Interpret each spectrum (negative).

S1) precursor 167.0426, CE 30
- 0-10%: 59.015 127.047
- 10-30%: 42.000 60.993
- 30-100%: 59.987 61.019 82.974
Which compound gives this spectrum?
Likely Glutamine, NC(=O)CCC(N)C(=O)O (C5H10N2O3, [M+Na-2H]-). This ion alone may not settle the call. Confidence 0.74. It comes off at 6.1 min.
Assigned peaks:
  82.974 CNaO3- loss of C4H8N2
  60.993 CHO3-
  59.015 C2H3O2- acetate or sugar cross-ring ion
  42.000 CNO- cyanate

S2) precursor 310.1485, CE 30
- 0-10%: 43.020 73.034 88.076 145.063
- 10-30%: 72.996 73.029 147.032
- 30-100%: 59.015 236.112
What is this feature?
By mass alone: 88.076 C4H10NO-, 73.029 C3H5O2-, 59.015 C2H3O2-, 43.020 C2H3O-. It comes off at 6.2 min.

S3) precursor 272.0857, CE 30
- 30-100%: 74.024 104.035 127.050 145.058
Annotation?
Tentative composition C9H19ClNO6-. This ion alone may not settle the call. It comes off at 6.2 min.

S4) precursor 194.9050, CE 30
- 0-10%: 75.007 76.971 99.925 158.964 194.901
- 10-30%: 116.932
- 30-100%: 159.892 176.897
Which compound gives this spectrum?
Reads as inorganic or metal-containing ion. Confidence 0.80. It comes off at 6.3 min.

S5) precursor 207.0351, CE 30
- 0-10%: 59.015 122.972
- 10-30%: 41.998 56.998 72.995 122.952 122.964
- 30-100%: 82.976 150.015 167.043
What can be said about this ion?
By mass alone: 59.015 C2H3O2-, 56.998 C2HO2-. It comes off at 6.1 min.

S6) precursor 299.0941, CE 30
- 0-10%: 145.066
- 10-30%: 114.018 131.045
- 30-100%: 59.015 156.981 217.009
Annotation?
By mass alone: 114.018 C4H4NO3-, 59.015 C2H3O2-. The spectrum may be mixed. It comes off at 6.1 min.

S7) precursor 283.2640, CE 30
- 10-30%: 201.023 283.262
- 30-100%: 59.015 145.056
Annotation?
Ion C18H35O2-, likely [M-H]- of C18H36O2; structure open. Confidence 0.76. The spectrum may be mixed. It comes off at 6.2 min.
Chance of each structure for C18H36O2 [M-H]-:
  Palmityl acetate, CCCCCCCCCCCCCCCCOC(C)=O (35%)
  something else (65%)
Assigned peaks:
  283.262 precursor
  59.015 C2H3O2-

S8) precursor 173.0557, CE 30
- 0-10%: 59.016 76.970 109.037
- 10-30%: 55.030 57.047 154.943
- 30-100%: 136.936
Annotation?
Tentative composition C6H9N2O4-. This ion alone may not settle the call. Some main peaks are unassigned, so the spectrum may be mixed. It comes off at 6.2 min.

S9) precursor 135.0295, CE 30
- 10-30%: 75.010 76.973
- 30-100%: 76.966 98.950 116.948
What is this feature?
Tentative composition C4H7O5-. This ion alone may not settle the call. Some main peaks are unassigned, so the spectrum may be mixed. It comes off at 6.2 min.

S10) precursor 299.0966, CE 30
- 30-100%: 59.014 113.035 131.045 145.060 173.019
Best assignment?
Tentative composition C10H19O10-. This ion alone may not settle the call. Some main peaks are unassigned, so the spectrum may be mixed. It comes off at 6.2 min.

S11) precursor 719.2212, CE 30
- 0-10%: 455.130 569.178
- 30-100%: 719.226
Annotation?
Tentative composition C27H43O22-. A better scan would help confirm this. It comes off at 6.2 min.

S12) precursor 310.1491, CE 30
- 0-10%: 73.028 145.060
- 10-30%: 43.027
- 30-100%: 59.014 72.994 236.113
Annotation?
Ranked ion formulas (unconfirmed): C12H24NO8- 0.80; C13H20N5O4- 0.20. If C12H24NO8-: fragments: 236.113 C9H18NO6-, 73.028 C3H5O2-, 72.994 C2HO3-, 59.014 C2H3O2-. It comes off at 6.3 min.

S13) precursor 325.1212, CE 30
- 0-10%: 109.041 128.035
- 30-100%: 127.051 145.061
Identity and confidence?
Precursor loses C6H12O6 to 145.061. Ranked ion formulas (unconfirmed): C15H21N2O4S- 0.28. It comes off at 6.3 min.

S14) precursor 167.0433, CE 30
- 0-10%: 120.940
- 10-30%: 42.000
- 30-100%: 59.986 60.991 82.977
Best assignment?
Composition C5H8N2NaO3-; not identified further. Class: Carboxylic acids and derivatives. This ion alone may not settle the call. Confidence 0.96. It comes off at 6.2 min.
Assigned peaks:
  60.991 CHO3-
  42.000 CNO-

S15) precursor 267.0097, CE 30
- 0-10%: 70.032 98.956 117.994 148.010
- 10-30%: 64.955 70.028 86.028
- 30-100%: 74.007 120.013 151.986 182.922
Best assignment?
Composition C7H11N2O5S2-; not identified further. A better scan would help confirm this. It comes off at 6.3 min.

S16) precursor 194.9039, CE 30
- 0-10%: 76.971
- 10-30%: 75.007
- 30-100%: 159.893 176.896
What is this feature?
Reads as inorganic or metal-containing ion. Confidence 0.80. It comes off at 6.1 min.

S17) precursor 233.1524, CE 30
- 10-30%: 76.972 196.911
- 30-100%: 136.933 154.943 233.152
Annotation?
Reads as inorganic or metal-containing ion. A better scan would help confirm this. Confidence 0.78. The spectrum may be mixed. It comes off at 6.2 min.

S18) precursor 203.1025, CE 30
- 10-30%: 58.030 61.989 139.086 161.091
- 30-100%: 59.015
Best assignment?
Tentative composition C8H15N2O4-. Confidence 0.68. The spectrum may be mixed. It comes off at 6.2 min.
Assigned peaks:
  161.091 C6H13N2O3- loss of C2H2O
  139.086 C7H11N2O- loss of CH2O2 + H2O
  59.015 C2H3O2-
  58.030 C2H4NO-

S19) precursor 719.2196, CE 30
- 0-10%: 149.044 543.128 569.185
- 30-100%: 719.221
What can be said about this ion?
Tentative composition C27H43O22-. A better scan would help confirm this. It comes off at 6.1 min.

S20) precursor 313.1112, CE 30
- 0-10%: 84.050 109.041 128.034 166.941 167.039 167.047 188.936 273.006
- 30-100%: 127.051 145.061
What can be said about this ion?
Tentative composition C12H17N4O6-. Confidence 0.54. It comes off at 6.2 min.
Assigned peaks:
  167.047 C7H7N2O3-
  145.061 C5H9N2O3-
  128.034 C5H6NO3-
  127.051 C5H7N2O2-
  109.041 C5H5N2O-

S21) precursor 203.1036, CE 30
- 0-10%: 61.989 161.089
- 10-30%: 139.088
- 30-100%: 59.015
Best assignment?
Tentative composition C8H15N2O4-. Confidence 0.68. The spectrum may be mixed. It comes off at 6.1 min.
Chance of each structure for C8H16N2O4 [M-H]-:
  N(6)-acetyl-N(6)-hydroxy-lysine, CC(=O)N(O)CCCCC(N)C(=O)O (25%)
  something else (75%)
Assigned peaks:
  139.088 C7H11N2O- loss of CH2O2 + H2O
  59.015 C2H3O2-

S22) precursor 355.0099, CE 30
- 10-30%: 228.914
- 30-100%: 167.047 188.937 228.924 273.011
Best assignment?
Reads as inorganic or metal-containing ion. A better scan would help confirm this. Confidence 0.78. It comes off at 6.2 min.

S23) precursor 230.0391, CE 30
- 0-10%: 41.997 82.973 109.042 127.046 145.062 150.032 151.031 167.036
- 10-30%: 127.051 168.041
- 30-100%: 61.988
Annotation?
Ranked ion formulas (unconfirmed): C7H8N3O6- 0.35. It comes off at 6.1 min.

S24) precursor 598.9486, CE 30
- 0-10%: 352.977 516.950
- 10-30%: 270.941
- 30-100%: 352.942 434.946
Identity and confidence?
Reads as inorganic or metal-containing ion. Confidence 0.80. It comes off at 6.1 min.

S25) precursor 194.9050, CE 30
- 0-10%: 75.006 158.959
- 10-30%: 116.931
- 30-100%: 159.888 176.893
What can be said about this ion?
Reads as inorganic or metal-containing ion. Confidence 0.80. It comes off at 6.2 min.

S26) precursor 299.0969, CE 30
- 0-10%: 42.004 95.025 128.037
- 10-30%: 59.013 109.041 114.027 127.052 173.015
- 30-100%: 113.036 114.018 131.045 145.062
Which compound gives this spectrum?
By mass alone: 114.018 C4H4NO3-, 59.013 C2H3O2-. It comes off at 6.2 min.

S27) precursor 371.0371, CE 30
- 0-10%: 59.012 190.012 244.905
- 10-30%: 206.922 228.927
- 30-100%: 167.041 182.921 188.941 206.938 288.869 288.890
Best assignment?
Reads as inorganic or metal-containing ion. Confidence 0.80. It comes off at 6.1 min.

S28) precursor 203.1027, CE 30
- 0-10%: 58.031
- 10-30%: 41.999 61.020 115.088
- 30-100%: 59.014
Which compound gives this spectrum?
Ion C8H15N2O4-, likely [M-H]- of C8H16N2O4; structure open. Confidence 0.79. It comes off at 6.2 min.
Assigned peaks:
  115.088 C5H11N2O- loss of C3H4O3
  59.014 C2H3O2-
  58.031 C2H4NO-
  41.999 CNO-

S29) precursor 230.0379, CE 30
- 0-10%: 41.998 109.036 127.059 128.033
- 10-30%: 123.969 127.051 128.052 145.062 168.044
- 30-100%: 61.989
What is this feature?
Ranked ion formulas (unconfirmed): C7H8N3O6- 0.13. It comes off at 6.1 min.

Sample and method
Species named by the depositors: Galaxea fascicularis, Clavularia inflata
Mass spectrometer: ABI Sciex 6600 TripleTOF
Method: HILIC, negative mode
Treatment: control (27 °C)
Material: whole coral holobiont
Time: 72 h
Sample: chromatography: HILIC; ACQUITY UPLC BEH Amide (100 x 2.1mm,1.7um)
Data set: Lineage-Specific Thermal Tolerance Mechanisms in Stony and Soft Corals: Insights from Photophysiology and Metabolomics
